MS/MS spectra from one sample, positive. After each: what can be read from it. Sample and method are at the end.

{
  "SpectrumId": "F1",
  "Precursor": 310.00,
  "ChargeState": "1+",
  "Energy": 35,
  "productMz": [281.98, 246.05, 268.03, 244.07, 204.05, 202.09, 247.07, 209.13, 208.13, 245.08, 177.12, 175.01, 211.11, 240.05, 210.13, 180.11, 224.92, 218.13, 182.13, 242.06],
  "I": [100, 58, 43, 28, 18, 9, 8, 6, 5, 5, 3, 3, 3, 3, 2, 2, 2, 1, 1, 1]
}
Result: Likely inorganic or metal-containing ion. This scan alone may not settle the call. Confidence 0.78. Observed at 119 s.

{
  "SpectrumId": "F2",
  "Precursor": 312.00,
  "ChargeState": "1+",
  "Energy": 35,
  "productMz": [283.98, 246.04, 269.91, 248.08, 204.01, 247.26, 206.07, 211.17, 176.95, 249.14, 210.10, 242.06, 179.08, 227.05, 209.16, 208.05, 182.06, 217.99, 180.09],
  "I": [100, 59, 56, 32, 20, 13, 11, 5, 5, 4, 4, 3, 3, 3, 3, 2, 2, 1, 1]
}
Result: Likely inorganic or metal-containing ion. This scan alone may not settle the call. Confidence 0.78. Observed at 133 s.

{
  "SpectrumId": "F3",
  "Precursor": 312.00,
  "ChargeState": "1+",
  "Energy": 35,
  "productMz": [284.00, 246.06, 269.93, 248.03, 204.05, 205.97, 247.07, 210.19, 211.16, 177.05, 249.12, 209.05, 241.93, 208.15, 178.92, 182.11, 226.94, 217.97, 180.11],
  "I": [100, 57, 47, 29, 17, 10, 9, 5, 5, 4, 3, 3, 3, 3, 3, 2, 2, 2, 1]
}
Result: Likely inorganic or metal-containing ion. This scan alone may not settle the call. Confidence 0.78. Observed at 154 s.

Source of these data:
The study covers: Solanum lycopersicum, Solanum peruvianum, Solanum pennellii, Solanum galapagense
Acquired on: LTQ-FT (Thermo Fisher Scientific)
Run details: cultivar: Micro-Tom; tissue: fruit; organism: Solanum lycopersicum
Title: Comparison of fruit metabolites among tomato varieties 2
